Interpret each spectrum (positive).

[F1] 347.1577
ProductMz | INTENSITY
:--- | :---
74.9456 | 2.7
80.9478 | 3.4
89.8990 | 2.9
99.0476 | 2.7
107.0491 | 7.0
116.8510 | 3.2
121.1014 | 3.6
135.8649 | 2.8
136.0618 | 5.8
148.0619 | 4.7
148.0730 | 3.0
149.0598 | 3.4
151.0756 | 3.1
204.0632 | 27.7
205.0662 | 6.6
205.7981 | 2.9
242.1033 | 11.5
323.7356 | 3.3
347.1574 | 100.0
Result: Best ion formula, uncertain: C16H24N2NaO5+. A better scan would help confirm this. Retention time: 162 s.
Fragment ions: 347.1574: precursor; 242.1033: C11H16NO5+; 204.0632: C9H11NNaO3+; 151.0756: C9H11O2+; 149.0598: C9H9O2+; 148.0730: C7H11NNaO+; 121.1014: C9H13+; 107.0491: C7H7O+

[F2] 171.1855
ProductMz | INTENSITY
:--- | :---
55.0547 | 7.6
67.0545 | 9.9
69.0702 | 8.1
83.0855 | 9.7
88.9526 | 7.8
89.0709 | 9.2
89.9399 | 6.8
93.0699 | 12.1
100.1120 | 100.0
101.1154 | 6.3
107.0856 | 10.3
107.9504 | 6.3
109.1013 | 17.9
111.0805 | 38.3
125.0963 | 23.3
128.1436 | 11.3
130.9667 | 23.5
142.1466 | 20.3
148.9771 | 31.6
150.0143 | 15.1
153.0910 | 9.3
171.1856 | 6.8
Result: Ion C10H23N2+, likely [M+H]+ of C10H22N2; structure open. Much of the strong signal is not assigned to this ion. Retention time: 158 s.

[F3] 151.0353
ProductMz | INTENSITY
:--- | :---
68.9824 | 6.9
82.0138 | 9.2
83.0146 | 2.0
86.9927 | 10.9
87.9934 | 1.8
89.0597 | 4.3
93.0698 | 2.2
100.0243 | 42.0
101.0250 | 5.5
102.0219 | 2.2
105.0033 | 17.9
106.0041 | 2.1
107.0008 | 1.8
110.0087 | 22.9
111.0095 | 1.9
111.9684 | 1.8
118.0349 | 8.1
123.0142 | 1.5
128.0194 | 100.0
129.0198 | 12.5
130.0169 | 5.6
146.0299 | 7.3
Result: Likely magnesium adduct ion: MgC5H7N2O2+. Retention time: 169 s.

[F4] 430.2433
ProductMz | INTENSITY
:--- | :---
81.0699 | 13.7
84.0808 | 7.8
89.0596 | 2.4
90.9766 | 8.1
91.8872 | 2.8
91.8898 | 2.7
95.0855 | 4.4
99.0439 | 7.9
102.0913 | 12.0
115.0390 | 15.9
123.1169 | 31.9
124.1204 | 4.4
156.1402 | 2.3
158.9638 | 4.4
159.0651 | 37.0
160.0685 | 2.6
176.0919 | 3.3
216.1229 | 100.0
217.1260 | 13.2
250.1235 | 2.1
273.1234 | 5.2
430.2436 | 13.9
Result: Likely COC(=O)CCC(=O)OCCN1C(C)(C)CC(OC(=O)CCC(=O)OC)CC1(C)C (C21H35NO8, [M+H]+). Class: Carboxylic acids and derivatives. Retention time: 173 s.
Chance of each structure for C21H35NO8 [M+H]+: 77% COC(=O)CCC(=O)OCCN1C(C)(C)CC(OC(=O)CCC(=O)OC)CC1(C)C; 23% none of these
Fragment ions: 430.2436: precursor; 216.1229: C10H18NO4+; 159.0651: C7H11O4+; 123.1169: C9H15+; 115.0390: C5H7O3+; 102.0913: C5H12NO+; 99.0439: C5H7O2+; 95.0855: C7H11+; 84.0808: C5H10N+ tetrahydropyridinium (piperidine type); 81.0699: C6H9+

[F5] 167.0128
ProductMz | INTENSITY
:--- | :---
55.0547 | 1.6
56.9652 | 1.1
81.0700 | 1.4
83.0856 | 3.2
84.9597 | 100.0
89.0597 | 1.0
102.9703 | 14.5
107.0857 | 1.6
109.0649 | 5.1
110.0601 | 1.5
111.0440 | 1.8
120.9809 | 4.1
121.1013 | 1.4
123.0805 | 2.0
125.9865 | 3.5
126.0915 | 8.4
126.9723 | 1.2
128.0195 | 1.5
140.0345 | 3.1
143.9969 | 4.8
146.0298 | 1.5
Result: Likely inorganic or metal-containing ion. Retention time: 152 s.

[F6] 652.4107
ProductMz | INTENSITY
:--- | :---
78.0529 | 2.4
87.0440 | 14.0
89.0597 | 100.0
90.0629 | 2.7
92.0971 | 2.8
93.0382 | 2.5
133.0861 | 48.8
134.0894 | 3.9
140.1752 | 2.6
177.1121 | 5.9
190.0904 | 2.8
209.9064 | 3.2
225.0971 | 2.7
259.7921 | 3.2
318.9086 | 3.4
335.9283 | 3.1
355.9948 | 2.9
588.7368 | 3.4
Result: Likely HO-PEG14-OH, OCCOCCOCCOCCOCCOCCOCCOCCOCCOCCOCCOCCOCCOCCO (C28H58O15, [M+NH4]+). Class: Organooxygen compounds. Retention time: 172 s.
Chance of each structure for C28H58O15 [M+NH4]+: 84% HO-PEG14-OH, OCCOCCOCCOCCOCCOCCOCCOCCOCCOCCOCCOCCOCCOCCO; 16% none of these
Fragment ions: 177.1121: C8H17O4+; 133.0861: C6H13O3+; 89.0597: C4H9O2+; 87.0440: C4H7O2+

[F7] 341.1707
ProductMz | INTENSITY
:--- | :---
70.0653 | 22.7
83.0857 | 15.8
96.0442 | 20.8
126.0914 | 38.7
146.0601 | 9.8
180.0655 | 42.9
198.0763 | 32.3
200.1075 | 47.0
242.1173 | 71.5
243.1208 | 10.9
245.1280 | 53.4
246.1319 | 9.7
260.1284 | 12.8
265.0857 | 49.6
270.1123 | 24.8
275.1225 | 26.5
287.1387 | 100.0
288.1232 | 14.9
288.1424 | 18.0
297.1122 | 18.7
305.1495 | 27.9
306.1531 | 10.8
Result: Ion C16H25N2O6+, likely [M+H]+ of C16H24N2O6; structure open. Retention time: 155 s.
Fragment ions: 305.1495: C16H21N2O4+ (loss of 2 H2O); 288.1232: C16H18NO4+ (loss of 2 H2O + NH3); 287.1387: C16H19N2O3+ (loss of 3 H2O); 270.1123: C16H16NO3+ (loss of H9NO3); 260.1284: C15H18NO3+ (loss of CH7NO3); 245.1280: C14H17N2O2+ (loss of C2H8O4); 242.1173: C15H16NO2+ (loss of CH9NO4); 200.1075: C13H14NO+; 198.0763: C9H12NO4+; 180.0655: C9H10NO3+; 146.0601: C9H8NO+; 126.0914: C7H12NO+; 96.0442: C5H6NO+; 83.0857: C6H11+; 70.0653: C4H8N+

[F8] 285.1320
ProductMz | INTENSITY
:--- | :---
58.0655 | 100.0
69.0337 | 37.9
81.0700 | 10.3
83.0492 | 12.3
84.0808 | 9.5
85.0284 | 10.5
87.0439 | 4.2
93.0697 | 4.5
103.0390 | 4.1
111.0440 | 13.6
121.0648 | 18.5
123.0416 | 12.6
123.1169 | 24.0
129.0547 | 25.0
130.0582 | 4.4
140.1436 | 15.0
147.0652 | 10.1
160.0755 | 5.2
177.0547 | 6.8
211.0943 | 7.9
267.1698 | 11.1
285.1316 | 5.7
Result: Best ion formula, uncertain: C14H21O6+. A better scan would help confirm this. Retention time: 156 s.
Chance of each structure for C14H20O6 [M+H]+: 7% Cc1ccc(C2OCC(O)C(C(O)C(O)CO)O2)cc1; 6% Cc1ccc(C2OC(CO)C(O)C(C(O)CO)O2)cc1; 4% OCC(O)C1OCc2ccccc2COC1C(O)CO; 83% none of these
Fragment ions: 285.1316: precursor; 147.0652: C6H11O4+; 129.0547: C6H9O3+; 123.1169: C9H15+; 121.0648: C8H9O+; 111.0440: C6H7O2+; 103.0390: C4H7O3+; 93.0697: C7H9+; 87.0439: C4H7O2+; 85.0284: C4H5O2+; 83.0492: C5H7O+; 81.0700: C6H9+; 69.0337: C4H5O+

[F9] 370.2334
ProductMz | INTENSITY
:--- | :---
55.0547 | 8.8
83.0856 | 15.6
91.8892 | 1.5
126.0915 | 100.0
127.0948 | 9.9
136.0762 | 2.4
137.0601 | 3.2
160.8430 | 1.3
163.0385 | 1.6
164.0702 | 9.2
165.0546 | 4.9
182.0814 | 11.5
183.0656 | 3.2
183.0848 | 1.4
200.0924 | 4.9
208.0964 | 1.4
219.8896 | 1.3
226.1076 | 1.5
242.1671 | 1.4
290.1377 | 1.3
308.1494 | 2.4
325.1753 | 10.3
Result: Losses from the precursor: C2H7N to 325.1753. Formula candidates: C18H32N3O5+, score 0.64. The first would be C18H31N3O5 as [M+H]+. Under C18H32N3O5+: fragment formulas: 325.1753 C16H25N2O5+, 200.0924 C9H14NO4+, 182.0814 C9H12NO3+, 165.0546 C9H9O3+, 164.0702 C9H10NO2+, 126.0915 C7H12NO+, 83.0856 C6H11+, 55.0547 C4H7+. Retention time: 164 s.

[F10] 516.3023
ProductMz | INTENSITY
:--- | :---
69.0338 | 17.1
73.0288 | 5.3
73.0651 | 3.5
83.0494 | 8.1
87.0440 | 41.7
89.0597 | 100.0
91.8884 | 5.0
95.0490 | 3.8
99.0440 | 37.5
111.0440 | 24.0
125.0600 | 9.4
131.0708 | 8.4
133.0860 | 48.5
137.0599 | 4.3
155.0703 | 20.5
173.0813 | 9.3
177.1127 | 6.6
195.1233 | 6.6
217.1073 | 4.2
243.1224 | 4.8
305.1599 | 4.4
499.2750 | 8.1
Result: Best ion formula, uncertain: C22H46NO12+. Retention time: 154 s.
Chance of each structure for C22H42O12 [M+NH4]+: 28% OCCOCCOCCOCCOC1COC2C(OCCOCCOCCOCCO)COC12; 6% O=C(CCCCC(=O)OCCOCCOCCOCCO)OCCOCCOCCOCCO; 3% OCCOCCOCCOCCOCCOC1COC2C(OCCOCCOCCO)COC12 (in silico); 63% none of these
Fragment ions: 499.2750: C22H43O12+ (loss of NH3); 243.1224: C12H19O5+; 217.1073: C10H17O5+; 195.1233: C8H19O5+; 177.1127: C8H17O4+; 173.0813: C8H13O4+; 155.0703: C8H11O3+; 137.0599: C8H9O2+; 133.0860: C6H13O3+; 131.0708: C6H11O3+; 125.0600: C7H9O2+; 111.0440: C6H7O2+; 99.0440: C5H7O2+; 89.0597: C4H9O2+; 87.0440: C4H7O2+; 83.0494: C5H7O+; 73.0288: C3H5O2+; 69.0338: C4H5O+

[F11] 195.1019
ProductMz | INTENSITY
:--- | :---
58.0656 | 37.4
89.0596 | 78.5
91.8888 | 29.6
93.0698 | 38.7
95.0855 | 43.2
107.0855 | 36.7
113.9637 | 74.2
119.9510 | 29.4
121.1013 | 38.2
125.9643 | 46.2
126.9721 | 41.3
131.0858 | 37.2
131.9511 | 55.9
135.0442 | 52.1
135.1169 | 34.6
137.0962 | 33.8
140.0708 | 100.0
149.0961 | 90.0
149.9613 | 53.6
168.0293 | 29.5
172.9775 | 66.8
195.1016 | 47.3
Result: Best ion formula, uncertain: C11H15O3+. Retention time: 168 s.

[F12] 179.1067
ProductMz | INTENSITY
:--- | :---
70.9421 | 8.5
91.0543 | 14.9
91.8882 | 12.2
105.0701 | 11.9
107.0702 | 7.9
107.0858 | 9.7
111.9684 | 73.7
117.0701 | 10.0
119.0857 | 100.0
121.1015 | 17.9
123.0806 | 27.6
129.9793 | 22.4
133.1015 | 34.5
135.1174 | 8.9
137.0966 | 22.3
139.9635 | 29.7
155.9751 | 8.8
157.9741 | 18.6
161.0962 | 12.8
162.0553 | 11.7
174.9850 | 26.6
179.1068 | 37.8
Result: Ion C11H15O2+, likely [M+H]+ of C11H14O2; structure open. Retention time: 160 s.
Fragment ions: 179.1068: precursor; 161.0962: C11H13O+ (loss of H2O); 137.0966: C9H13O+ (loss of C2H2O); 135.1174: C10H15+ (loss of CO2); 133.1015: C10H13+ (loss of CH2O2); 123.0806: C8H11O+ (loss of C3H4O); 121.1015: C9H13+ (loss of C2H2O2); 119.0857: C9H11+ (loss of C2H4O2); 117.0701: C9H9+ (loss of C2H6O2); 107.0858: C8H11+ (loss of C3H4O2); 105.0701: C8H9+ (loss of C3H6O2); 91.0543: C7H7+ (loss of C4H8O2)

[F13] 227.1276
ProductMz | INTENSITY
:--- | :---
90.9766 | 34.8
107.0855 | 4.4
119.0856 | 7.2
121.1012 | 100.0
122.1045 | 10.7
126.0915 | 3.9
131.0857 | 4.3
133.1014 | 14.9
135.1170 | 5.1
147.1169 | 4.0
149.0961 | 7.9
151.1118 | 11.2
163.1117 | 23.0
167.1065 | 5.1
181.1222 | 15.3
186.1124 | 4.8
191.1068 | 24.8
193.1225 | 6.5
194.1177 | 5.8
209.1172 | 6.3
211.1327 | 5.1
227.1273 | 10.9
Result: Ion C12H19O4+, likely [M+H]+ of C12H18O4; structure open. Retention time: 156 s.
Fragment ions: 227.1273: precursor; 209.1172: C12H17O3+ (loss of H2O); 191.1068: C12H15O2+ (loss of 2 H2O); 181.1222: C11H17O2+ (loss of CH2O2); 167.1065: C10H15O2+ (loss of C2H4O2); 163.1117: C11H15O+ (loss of CH2O2 + H2O); 151.1118: C10H15O+ (loss of C2H4O3); 149.0961: C10H13O+ (loss of C2H6O3); 147.1169: C11H15+ (loss of CH4O4); 135.1170: C10H15+ (loss of C2H4O4); 133.1014: C10H13+ (loss of C2H6O4); 131.0857: C10H11+ (loss of C2H8O4); 121.1012: C9H13+; 119.0856: C9H11+; 107.0855: C8H11+

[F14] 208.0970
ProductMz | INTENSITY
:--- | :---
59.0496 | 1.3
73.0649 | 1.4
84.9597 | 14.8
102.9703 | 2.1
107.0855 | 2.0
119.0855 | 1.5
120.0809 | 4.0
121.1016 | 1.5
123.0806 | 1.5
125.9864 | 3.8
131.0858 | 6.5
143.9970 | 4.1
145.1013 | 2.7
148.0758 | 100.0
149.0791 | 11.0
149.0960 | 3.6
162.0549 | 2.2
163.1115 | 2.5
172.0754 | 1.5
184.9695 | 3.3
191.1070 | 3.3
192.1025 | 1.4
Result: Ion C11H14NO3+, likely [M+H]+ of C11H13NO3; structure open. A better scan would help confirm this. Retention time: 160 s.
Chance of each structure for C11H13NO3 [M+H]+: 25% N-acetylphenylalanine, CC(=O)NC(Cc1ccccc1)C(=O)O; 75% none of these
Fragment ions: 148.0758: C9H10NO+ (loss of C2H4O2); 131.0858: C10H11+ (loss of CH3NO3); 120.0809: C8H10N+ (loss of C3H4O3)

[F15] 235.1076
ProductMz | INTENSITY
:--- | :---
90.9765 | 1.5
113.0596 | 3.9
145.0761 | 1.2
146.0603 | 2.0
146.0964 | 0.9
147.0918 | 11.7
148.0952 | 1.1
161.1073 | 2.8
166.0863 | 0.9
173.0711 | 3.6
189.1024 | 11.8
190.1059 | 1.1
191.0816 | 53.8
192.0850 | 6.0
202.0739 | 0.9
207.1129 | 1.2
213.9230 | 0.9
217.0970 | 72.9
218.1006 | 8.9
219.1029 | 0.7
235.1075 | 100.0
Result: [M+H]+ of C12H14N2O3; best candidate, uncertain: 4-(2-hydroxyethyl)-6,7-dimethyl-1H-quinoxaline-2,3-dione, Cc1cc2[nH]c(=O)c(=O)n(CCO)c2cc1C. Retention time: 166 s.
Chance of each structure for C12H14N2O3 [M+H]+: 56% 4-(2-hydroxyethyl)-6,7-dimethyl-1H-quinoxaline-2,3-dione, Cc1cc2[nH]c(=O)c(=O)n(CCO)c2cc1C; 44% none of these
Fragment ions: 235.1075: precursor; 217.0970: C12H13N2O2+ (loss of H2O); 191.0816: C10H11N2O2+ (loss of C2H4O); 189.1024: C11H13N2O+ (loss of CH2O2); 173.0711: C10H9N2O+ (loss of C2H6O2); 147.0918: C9H11N2+ (loss of C3H4O3); 113.0596: C6H9O2+

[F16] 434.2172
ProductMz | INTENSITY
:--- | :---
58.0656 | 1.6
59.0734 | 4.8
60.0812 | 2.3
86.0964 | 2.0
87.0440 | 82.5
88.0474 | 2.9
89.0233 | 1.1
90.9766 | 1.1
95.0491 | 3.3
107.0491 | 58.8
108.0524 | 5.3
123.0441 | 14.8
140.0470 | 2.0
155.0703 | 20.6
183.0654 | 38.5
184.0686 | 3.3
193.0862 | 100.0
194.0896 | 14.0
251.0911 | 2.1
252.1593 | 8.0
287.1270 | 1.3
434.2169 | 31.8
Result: Fragments with one fitting formula: 155.0703 C8H11O3+, 123.0441 C7H7O2+, 107.0491 C7H7O+, 87.0440 C4H7O2+. Retention time: 154 s.

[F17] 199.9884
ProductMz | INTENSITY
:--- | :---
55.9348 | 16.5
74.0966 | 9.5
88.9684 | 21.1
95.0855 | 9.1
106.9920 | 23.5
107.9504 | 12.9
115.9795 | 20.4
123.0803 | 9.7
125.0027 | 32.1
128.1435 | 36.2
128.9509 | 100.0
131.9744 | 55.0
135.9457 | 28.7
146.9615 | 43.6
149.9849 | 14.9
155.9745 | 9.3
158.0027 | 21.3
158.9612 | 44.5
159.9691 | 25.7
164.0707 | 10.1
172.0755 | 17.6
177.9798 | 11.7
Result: Likely inorganic or metal-containing ion. Retention time: 166 s.

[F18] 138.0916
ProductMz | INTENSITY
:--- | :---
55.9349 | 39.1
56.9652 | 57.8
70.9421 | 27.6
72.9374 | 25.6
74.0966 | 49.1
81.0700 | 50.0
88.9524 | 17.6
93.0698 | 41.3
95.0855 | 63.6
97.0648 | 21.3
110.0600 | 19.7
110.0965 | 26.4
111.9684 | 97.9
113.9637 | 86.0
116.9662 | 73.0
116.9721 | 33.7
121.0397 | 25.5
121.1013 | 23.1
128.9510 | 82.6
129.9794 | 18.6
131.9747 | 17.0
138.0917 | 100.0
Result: Best ion formula, uncertain: C8H12NO+. A better scan would help confirm this. Much of the strong signal is not assigned to this ion. Retention time: 153 s.

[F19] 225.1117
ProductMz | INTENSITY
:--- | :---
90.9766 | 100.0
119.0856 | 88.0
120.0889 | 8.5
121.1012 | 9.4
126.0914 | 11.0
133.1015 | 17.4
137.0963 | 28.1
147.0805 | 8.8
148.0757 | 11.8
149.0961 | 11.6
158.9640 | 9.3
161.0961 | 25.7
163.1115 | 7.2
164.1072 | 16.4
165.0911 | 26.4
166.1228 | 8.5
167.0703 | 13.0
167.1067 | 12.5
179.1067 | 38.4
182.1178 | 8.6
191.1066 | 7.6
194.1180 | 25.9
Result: Ion C12H17O4+, likely [M+H]+ of C12H16O4; structure open. Retention time: 159 s.
Fragment ions: 179.1067: C11H15O2+ (loss of CH2O2); 167.1067: C10H15O2+ (loss of C2H2O2); 167.0703: C9H11O3+ (loss of C3H6O); 165.0911: C10H13O2+ (loss of C2H4O2); 163.1115: C11H15O+ (loss of CH2O3); 161.0961: C11H13O+ (loss of CH2O2 + H2O); 149.0961: C10H13O+ (loss of C2H4O3); 147.0805: C10H11O+ (loss of C2H6O3); 137.0963: C9H13O+ (loss of C3H4O3); 133.1015: C10H13+ (loss of C2H4O4); 121.1012: C9H13+; 119.0856: C9H11+

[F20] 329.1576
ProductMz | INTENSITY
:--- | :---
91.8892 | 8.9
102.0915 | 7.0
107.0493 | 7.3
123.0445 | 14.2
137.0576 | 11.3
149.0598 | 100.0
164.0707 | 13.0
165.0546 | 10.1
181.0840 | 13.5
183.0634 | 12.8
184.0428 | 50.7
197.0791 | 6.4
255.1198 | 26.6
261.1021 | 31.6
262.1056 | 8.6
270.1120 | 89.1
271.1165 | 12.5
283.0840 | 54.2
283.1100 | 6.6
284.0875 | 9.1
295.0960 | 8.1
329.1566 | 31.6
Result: Fragments with one fitting formula: 123.0445 C7H7O2+, 107.0493 C7H7O+, 102.0915 C5H12NO+. Retention time: 172 s.

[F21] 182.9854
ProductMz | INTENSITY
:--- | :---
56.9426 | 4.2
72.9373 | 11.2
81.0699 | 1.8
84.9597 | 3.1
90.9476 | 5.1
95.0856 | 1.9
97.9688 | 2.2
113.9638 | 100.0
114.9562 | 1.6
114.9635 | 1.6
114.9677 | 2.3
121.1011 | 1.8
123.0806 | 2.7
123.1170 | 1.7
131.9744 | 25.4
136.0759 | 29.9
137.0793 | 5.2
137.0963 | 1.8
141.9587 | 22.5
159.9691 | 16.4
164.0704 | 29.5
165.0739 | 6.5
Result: Likely inorganic or metal-containing ion. Retention time: 173 s.

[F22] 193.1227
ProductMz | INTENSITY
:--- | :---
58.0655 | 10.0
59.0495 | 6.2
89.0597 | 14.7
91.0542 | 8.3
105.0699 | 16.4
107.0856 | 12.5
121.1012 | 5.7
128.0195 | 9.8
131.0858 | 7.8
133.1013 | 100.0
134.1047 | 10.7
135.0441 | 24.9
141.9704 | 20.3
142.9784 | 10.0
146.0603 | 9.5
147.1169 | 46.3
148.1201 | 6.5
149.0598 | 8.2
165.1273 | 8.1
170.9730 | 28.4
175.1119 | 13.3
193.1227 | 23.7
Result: Ion C12H17O2+, likely [M+H]+ of C12H16O2; structure open. Retention time: 153 s.
Fragment ions: 193.1227: precursor; 175.1119: C12H15O+ (loss of H2O); 165.1273: C11H17O+ (loss of CO); 149.0598: C9H9O2+ (loss of C3H8); 147.1169: C11H15+ (loss of CH2O2); 135.0441: C8H7O2+ (loss of C4H10); 133.1013: C10H13+ (loss of C2H4O2); 131.0858: C10H11+ (loss of C2H6O2); 121.1012: C9H13+ (loss of C3H4O2); 107.0856: C8H11+ (loss of C4H6O2); 105.0699: C8H9+ (loss of C4H8O2); 91.0542: C7H7+; 59.0495: C3H7O+

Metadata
Organism: Homo sapiens
Mass spectrometer: Q Exactive
Run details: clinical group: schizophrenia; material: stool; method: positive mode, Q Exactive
Project: Schizophrenia and aging study
